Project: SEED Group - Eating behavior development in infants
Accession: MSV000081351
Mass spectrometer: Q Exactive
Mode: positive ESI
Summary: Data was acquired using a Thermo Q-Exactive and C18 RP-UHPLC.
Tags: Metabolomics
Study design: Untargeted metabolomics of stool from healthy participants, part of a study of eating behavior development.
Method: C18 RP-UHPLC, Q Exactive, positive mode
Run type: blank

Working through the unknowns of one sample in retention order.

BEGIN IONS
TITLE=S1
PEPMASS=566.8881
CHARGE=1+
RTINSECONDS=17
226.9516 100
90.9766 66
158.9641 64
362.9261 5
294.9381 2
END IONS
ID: Likely inorganic or metal-containing ion. (p = 0.80)

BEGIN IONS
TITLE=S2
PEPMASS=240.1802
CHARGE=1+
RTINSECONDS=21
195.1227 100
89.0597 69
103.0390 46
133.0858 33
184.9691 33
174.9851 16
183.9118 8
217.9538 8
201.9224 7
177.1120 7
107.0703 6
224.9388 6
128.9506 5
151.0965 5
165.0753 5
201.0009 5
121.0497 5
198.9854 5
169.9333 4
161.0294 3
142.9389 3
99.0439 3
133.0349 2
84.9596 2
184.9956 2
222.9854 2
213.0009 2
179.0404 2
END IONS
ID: Ion C10H26NO5+, likely [M+NH4]+ of C10H22O5; structure open. Likely class: Organooxygen compounds. A better scan would help confirm this. (p = 0.88).
Peaks:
  89.0597 = C4H9O2+
  103.0390 = C4H7O3+
  107.0703 = C4H11O3+
  121.0497 = C4H9O4+
  151.0965 = C6H15O4+ loss of C4H11NO
  195.1227 = C8H19O5+ loss of C2H7N
Possible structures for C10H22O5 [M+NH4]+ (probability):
  3,6,9,12-Tetraoxatetradecan-1-ol, CCOCCOCCOCCOCCO (39%)
  other (61%)

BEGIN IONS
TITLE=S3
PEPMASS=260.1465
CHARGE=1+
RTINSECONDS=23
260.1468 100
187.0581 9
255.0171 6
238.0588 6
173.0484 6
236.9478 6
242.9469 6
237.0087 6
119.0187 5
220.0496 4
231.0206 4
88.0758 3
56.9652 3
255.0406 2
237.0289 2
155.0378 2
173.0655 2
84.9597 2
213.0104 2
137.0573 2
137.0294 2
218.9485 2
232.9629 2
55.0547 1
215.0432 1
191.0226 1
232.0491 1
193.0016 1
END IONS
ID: Fragments with one fitting formula: 88.0758 C4H10NO+, 55.0547 C4H7+.

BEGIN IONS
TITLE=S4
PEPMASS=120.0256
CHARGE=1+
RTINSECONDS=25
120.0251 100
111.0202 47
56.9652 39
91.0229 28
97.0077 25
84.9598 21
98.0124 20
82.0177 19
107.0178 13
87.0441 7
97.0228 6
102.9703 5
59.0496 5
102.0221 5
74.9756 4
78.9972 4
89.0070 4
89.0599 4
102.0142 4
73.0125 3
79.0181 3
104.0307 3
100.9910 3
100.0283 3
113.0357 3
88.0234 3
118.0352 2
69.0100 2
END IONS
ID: Fragments with one fitting formula: 87.0441 C4H7O2+, 59.0496 C3H7O+.

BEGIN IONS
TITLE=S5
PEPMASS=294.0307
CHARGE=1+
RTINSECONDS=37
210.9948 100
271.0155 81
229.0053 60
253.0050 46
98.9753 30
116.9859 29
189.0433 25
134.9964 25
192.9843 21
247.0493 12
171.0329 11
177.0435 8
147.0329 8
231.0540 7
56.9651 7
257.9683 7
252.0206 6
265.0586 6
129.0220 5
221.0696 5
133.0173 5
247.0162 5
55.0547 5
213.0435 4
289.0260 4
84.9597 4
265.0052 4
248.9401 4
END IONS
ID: Likely metal adduct ion. (p = 0.61)

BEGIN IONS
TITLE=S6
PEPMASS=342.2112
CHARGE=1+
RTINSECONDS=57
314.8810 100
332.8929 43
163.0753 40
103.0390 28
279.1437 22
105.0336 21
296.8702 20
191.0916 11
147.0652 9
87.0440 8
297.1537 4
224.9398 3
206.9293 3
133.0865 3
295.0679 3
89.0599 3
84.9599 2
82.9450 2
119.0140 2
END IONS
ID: Ion formula probably C14H32NO8+. A better scan would help confirm this. Much of the strong signal is not assigned to this ion.

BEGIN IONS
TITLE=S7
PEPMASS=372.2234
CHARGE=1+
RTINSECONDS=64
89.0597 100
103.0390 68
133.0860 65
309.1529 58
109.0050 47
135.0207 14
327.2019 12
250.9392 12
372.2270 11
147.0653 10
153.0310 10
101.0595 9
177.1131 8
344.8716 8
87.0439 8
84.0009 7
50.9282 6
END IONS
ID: Ion formula probably C15H34NO9+. Another ion of the same compound would help confirm this. (p = 0.56).
Peaks:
  87.0439 = C4H7O2+
  89.0597 = C4H9O2+
  101.0595 = C5H9O2+
  103.0390 = C4H7O3+
  147.0653 = C6H11O4+
  309.1529 = C13H25O8+ loss of C2H9NO
  327.2019 = C14H31O8+ loss of CH3NO
  372.2270 = C15H34NO9+ (precursor)

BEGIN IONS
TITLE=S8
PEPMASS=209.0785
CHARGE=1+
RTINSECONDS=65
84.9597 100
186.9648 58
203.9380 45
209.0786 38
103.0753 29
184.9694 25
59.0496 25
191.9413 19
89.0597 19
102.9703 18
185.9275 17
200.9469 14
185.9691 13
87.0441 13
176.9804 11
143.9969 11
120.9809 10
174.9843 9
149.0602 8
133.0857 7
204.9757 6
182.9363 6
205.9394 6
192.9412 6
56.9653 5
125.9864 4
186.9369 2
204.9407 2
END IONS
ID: Ion formula probably C9H14NaO4+. The call may need more than this one scan. Much of the strong signal is not assigned to this ion.

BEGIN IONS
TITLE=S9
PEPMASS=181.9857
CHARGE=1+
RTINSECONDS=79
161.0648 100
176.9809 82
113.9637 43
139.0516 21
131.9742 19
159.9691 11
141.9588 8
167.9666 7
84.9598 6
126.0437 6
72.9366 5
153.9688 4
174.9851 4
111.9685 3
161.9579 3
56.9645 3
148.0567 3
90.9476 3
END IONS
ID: Likely inorganic or metal-containing ion. (p = 0.80)

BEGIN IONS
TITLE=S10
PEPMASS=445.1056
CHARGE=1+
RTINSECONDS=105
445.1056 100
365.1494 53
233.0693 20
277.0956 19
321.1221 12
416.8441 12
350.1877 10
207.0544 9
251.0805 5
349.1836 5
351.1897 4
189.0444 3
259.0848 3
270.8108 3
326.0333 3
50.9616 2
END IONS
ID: Losses from the precursor: SO3 to 365.1494. Candidate ion formulas, none certain: C21H21N2O7S+ (score 0.30, explains 68%).

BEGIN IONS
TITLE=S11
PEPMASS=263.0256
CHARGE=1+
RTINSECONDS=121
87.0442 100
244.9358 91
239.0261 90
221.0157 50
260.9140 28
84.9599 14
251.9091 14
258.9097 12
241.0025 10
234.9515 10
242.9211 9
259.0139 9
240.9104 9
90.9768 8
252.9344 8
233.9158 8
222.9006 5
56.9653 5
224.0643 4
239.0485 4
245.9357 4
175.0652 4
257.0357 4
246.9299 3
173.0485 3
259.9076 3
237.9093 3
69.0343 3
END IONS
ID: Losses from the precursor: C2H2O to 221.0157.

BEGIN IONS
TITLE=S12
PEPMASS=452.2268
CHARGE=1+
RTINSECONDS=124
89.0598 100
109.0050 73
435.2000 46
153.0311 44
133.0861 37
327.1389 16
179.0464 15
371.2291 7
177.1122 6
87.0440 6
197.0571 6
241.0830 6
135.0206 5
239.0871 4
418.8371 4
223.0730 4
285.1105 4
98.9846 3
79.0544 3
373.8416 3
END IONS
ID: Losses from the precursor: NH3 to 435.2000. Fragments with one fitting formula: 89.0598 C4H9O2+, 87.0440 C4H7O2+. Often a marker: 89.0598 (polyethylene glycol unit); isomers are possible. Candidate ion formulas, none certain: C21H35NNaO8+ (score 0.13, explains 84%).

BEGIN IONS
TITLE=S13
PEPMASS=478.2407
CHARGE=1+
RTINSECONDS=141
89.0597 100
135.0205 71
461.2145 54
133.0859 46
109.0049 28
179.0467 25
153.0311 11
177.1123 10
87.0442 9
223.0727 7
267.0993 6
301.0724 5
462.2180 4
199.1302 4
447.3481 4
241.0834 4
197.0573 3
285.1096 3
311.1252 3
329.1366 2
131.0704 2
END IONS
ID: Ion formula probably C20H36N3O10+. A better scan would help confirm this. (p = 0.60).
Peaks:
  87.0442 = C4H7O2+
  89.0597 = C4H9O2+
  461.2145 = C20H33N2O10+ loss of NH3

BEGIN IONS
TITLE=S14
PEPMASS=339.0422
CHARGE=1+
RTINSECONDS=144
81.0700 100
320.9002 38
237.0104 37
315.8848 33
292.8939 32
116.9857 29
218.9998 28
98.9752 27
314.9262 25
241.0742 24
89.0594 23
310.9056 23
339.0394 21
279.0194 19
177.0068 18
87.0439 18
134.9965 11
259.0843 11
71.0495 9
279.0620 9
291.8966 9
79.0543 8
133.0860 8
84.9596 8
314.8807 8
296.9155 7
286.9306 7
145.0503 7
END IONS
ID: Losses from the precursor: SO3 to 259.0843. Fragments with one fitting formula: 89.0594 C4H9O2+, 87.0439 C4H7O2+, 81.0700 C6H9+, 79.0543 C6H7+, 71.0495 C4H7O+. Often a marker: 89.0594 (polyethylene glycol unit); isomers are possible.

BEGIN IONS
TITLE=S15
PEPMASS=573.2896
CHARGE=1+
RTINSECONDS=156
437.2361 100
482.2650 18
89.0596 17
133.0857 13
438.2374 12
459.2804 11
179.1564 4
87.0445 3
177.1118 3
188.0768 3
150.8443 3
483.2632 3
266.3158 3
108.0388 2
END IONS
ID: Ion formula probably C20H49N2O14S+. Another ion of the same compound would help confirm this.

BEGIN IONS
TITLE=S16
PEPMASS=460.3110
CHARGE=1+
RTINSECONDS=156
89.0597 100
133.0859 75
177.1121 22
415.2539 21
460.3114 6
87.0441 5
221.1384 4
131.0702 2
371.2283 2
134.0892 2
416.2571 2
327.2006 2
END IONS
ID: Ion C20H46NO10+, likely [M+NH4]+ of C20H42O10; structure open. Likely class: Organooxygen compounds. (p = 0.90).
Peaks:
  87.0441 = C4H7O2+
  89.0597 = C4H9O2+
  415.2539 = C18H39O10+ loss of C2H7N
  460.3114 = C20H46NO10+ (precursor)
Possible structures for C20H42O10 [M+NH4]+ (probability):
  PEG-10EO, CCOCCOCCOCCOCCOCCOCCOCCOCCOCCO (51%)
  other (49%)

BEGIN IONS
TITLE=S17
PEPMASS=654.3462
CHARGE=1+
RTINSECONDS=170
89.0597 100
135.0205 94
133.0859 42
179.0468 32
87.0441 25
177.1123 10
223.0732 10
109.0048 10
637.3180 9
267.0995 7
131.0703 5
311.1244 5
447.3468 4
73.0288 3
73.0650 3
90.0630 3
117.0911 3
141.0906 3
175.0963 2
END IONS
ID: Fragments with one fitting formula: 131.0703 C6H11O3+, 89.0597 C4H9O2+, 87.0441 C4H7O2+. Often a marker: 89.0597 (polyethylene glycol unit); isomers are possible. Candidate ion formulas, none certain: C31H53NNaO12+ (score 0.16, explains 98%).

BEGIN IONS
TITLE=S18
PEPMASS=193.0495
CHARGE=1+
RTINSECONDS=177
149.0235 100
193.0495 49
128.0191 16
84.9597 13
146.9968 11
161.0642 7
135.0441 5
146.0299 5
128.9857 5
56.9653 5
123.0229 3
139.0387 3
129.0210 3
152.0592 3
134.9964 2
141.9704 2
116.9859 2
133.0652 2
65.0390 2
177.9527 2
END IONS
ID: Ion C10H9O4+, likely [M+H]+ of C10H8O4; structure open. A better scan would help confirm this. (p = 0.78).
Peaks:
  135.0441 = C8H7O2+ loss of C2H2O2
  149.0235 = C8H5O3+ loss of C2H4O
  193.0495 = C10H9O4+ (precursor)

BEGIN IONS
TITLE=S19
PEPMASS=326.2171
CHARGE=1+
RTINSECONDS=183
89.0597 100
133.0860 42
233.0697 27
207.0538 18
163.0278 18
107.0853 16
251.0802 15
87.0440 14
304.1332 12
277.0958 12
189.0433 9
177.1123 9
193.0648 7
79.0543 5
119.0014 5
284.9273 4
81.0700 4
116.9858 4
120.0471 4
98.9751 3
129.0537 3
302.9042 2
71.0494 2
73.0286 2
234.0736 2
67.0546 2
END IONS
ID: Ion formula probably C14H32NO7+. (p = 0.54).
Peaks:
  79.0543 = C6H7+
  81.0700 = C6H9+
  87.0440 = C4H7O2+
  89.0597 = C4H9O2+
  107.0853 = C8H11+
